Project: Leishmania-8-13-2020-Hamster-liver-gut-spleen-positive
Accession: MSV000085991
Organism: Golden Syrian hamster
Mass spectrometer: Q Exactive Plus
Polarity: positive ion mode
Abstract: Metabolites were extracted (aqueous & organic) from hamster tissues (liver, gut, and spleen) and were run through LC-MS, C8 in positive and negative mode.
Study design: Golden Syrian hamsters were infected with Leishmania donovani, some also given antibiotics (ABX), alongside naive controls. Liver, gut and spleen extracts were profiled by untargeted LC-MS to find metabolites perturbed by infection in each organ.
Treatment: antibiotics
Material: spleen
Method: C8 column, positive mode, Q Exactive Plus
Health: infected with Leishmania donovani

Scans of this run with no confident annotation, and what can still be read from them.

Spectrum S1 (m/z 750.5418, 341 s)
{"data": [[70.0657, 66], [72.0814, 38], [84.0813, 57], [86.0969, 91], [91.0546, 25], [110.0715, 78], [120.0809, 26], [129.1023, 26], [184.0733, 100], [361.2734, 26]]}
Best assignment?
Ion formula probably C43H77NO7P+. This scan alone may not settle the call.
Peak formulas, by exact mass: 361.2734 = C23H37O3+; 184.0733 = C5H15NO4P+; 120.0809 = C8H10N+; 91.0546 = C7H7+; 86.0969 = C5H12N+; 84.0813 = C5H10N+; 72.0814 = C4H10N+; 70.0657 = C4H8N+

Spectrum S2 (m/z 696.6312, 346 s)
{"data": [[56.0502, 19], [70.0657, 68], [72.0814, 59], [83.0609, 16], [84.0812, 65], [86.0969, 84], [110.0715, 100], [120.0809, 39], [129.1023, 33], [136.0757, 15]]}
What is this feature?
Low-mass fragments fit 120.0809 C8H10N+, 110.0715 C5H8N3+, 86.0969 C5H12N+, 84.0812 C5H10N+, 83.0609 C4H7N2+, 72.0814 C4H10N+, 70.0657 C4H8N+, 56.0502 C3H6N+. Possible markers: 120.0809 (phenylalanine immonium), 110.0715 (histidine immonium), 84.0812 (lysine or pipecolate immonium).

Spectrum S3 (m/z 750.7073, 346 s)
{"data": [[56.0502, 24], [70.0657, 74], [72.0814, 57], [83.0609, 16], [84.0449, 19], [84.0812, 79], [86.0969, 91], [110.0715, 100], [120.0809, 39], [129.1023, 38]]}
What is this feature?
Low-mass fragments fit 120.0809 C8H10N+, 110.0715 C5H8N3+, 86.0969 C5H12N+, 84.0812 C5H10N+, 84.0449 C4H6NO+, 83.0609 C4H7N2+, 72.0814 C4H10N+, 70.0657 C4H8N+, 56.0502 C3H6N+. Possible markers: 120.0809 (phenylalanine immonium), 110.0715 (histidine immonium), 84.0812 (lysine or pipecolate immonium). Tentative formulas, best first: C46H92N3O4+ (score 0.19, explains 94%).

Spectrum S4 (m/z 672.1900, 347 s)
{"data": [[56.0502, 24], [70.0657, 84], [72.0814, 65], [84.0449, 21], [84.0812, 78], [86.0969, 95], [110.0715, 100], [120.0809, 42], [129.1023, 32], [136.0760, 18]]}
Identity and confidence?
Low-mass fragments fit 120.0809 C8H10N+, 110.0715 C5H8N3+, 86.0969 C5H12N+, 84.0812 C5H10N+, 84.0449 C4H6NO+, 72.0814 C4H10N+, 70.0657 C4H8N+, 56.0502 C3H6N+. Possible markers: 120.0809 (phenylalanine immonium), 110.0715 (histidine immonium), 84.0812 (lysine or pipecolate immonium).

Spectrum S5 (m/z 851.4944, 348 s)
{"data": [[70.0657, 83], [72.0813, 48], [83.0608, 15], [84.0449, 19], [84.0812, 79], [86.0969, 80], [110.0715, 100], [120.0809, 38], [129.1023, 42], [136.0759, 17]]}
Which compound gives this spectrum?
Low-mass fragments fit 120.0809 C8H10N+, 110.0715 C5H8N3+, 86.0969 C5H12N+, 84.0812 C5H10N+, 84.0449 C4H6NO+, 83.0608 C4H7N2+, 72.0813 C4H10N+, 70.0657 C4H8N+. Possible markers: 120.0809 (phenylalanine immonium), 110.0715 (histidine immonium), 86.0969 (leucine or isoleucine immonium).

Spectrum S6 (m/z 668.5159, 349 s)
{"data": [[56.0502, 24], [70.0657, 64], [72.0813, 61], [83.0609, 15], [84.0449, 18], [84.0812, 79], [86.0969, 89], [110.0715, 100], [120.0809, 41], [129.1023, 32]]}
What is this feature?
Low-mass fragments fit 120.0809 C8H10N+, 110.0715 C5H8N3+, 86.0969 C5H12N+, 84.0812 C5H10N+, 84.0449 C4H6NO+, 83.0609 C4H7N2+, 72.0813 C4H10N+, 70.0657 C4H8N+, 56.0502 C3H6N+. Possible markers: 120.0809 (phenylalanine immonium), 110.0715 (histidine immonium), 84.0812 (lysine or pipecolate immonium). Tentative formulas, best first: C41H70N3O2S+ (score 0.20, explains 100%).

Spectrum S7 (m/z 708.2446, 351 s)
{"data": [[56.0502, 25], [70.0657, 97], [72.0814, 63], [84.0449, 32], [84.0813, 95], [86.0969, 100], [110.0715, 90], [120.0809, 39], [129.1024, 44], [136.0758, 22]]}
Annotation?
Low-mass fragments fit 120.0809 C8H10N+, 110.0715 C5H8N3+, 86.0969 C5H12N+, 84.0813 C5H10N+, 84.0449 C4H6NO+, 72.0814 C4H10N+, 70.0657 C4H8N+, 56.0502 C3H6N+. Possible markers: 120.0809 (phenylalanine immonium), 110.0715 (histidine immonium), 84.0813 (lysine or pipecolate immonium). Tentative formulas, best first: C28H42N3O18+ (score 0.19, explains 97%).

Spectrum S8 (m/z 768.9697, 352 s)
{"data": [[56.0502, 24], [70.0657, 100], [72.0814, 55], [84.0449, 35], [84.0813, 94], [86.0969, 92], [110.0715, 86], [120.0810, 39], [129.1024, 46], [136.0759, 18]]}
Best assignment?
Low-mass fragments fit 120.0810 C8H10N+, 110.0715 C5H8N3+, 86.0969 C5H12N+, 84.0813 C5H10N+, 84.0449 C4H6NO+, 72.0814 C4H10N+, 70.0657 C4H8N+, 56.0502 C3H6N+. Possible markers: 120.0810 (phenylalanine immonium), 110.0715 (histidine immonium), 84.0813 (lysine or pipecolate immonium).

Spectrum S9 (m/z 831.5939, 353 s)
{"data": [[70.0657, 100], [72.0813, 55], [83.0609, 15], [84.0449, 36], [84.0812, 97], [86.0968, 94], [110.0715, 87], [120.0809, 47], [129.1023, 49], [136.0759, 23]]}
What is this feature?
Low-mass fragments fit 120.0809 C8H10N+, 110.0715 C5H8N3+, 86.0968 C5H12N+, 84.0812 C5H10N+, 84.0449 C4H6NO+, 83.0609 C4H7N2+, 72.0813 C4H10N+, 70.0657 C4H8N+. Possible markers: 120.0809 (phenylalanine immonium), 110.0715 (histidine immonium), 84.0812 (lysine or pipecolate immonium).

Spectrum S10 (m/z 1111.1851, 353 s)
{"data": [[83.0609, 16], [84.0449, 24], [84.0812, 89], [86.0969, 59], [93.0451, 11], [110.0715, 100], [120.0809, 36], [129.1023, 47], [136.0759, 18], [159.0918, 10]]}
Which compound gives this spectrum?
Low-mass fragments fit 159.0918 C10H11N2+, 120.0809 C8H10N+, 110.0715 C5H8N3+, 93.0451 C5H5N2+, 86.0969 C5H12N+, 84.0812 C5H10N+, 84.0449 C4H6NO+, 83.0609 C4H7N2+. Possible markers: 120.0809 (phenylalanine immonium), 110.0715 (histidine immonium), 84.0812 (lysine or pipecolate immonium).

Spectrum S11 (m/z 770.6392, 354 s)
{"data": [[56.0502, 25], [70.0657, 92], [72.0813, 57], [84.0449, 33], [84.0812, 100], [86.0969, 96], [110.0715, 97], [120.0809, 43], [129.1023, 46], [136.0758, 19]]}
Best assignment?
Low-mass fragments fit 120.0809 C8H10N+, 110.0715 C5H8N3+, 86.0969 C5H12N+, 84.0812 C5H10N+, 84.0449 C4H6NO+, 72.0813 C4H10N+, 70.0657 C4H8N+, 56.0502 C3H6N+. Possible markers: 120.0809 (phenylalanine immonium), 110.0715 (histidine immonium), 84.0812 (lysine or pipecolate immonium).

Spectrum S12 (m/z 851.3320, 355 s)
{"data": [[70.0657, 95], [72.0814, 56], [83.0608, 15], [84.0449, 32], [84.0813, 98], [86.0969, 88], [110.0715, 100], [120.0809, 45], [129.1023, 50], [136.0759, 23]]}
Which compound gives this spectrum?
Low-mass fragments fit 120.0809 C8H10N+, 110.0715 C5H8N3+, 86.0969 C5H12N+, 84.0813 C5H10N+, 84.0449 C4H6NO+, 83.0608 C4H7N2+, 72.0814 C4H10N+, 70.0657 C4H8N+. Possible markers: 120.0809 (phenylalanine immonium), 110.0715 (histidine immonium), 86.0969 (leucine or isoleucine immonium).

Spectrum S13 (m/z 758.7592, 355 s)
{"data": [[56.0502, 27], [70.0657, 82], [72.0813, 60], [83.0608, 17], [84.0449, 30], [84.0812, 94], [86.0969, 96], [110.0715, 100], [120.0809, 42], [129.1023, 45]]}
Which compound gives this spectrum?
Low-mass fragments fit 120.0809 C8H10N+, 110.0715 C5H8N3+, 86.0969 C5H12N+, 84.0812 C5H10N+, 84.0449 C4H6NO+, 83.0608 C4H7N2+, 72.0813 C4H10N+, 70.0657 C4H8N+, 56.0502 C3H6N+. Possible markers: 120.0809 (phenylalanine immonium), 110.0715 (histidine immonium), 84.0812 (lysine or pipecolate immonium).

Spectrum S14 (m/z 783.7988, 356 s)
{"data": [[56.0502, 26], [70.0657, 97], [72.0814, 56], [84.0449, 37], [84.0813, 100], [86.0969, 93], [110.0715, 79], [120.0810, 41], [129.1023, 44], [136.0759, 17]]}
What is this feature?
Low-mass fragments fit 120.0810 C8H10N+, 110.0715 C5H8N3+, 86.0969 C5H12N+, 84.0813 C5H10N+, 84.0449 C4H6NO+, 72.0814 C4H10N+, 70.0657 C4H8N+, 56.0502 C3H6N+. Possible markers: 120.0810 (phenylalanine immonium), 110.0715 (histidine immonium), 84.0813 (lysine or pipecolate immonium).

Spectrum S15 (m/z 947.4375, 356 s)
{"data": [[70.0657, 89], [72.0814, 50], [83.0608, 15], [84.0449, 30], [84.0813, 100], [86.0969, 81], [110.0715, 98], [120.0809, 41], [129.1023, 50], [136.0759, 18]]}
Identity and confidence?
Low-mass fragments fit 120.0809 C8H10N+, 110.0715 C5H8N3+, 86.0969 C5H12N+, 84.0813 C5H10N+, 84.0449 C4H6NO+, 83.0608 C4H7N2+, 72.0814 C4H10N+, 70.0657 C4H8N+. Possible markers: 120.0809 (phenylalanine immonium), 110.0715 (histidine immonium), 86.0969 (leucine or isoleucine immonium).
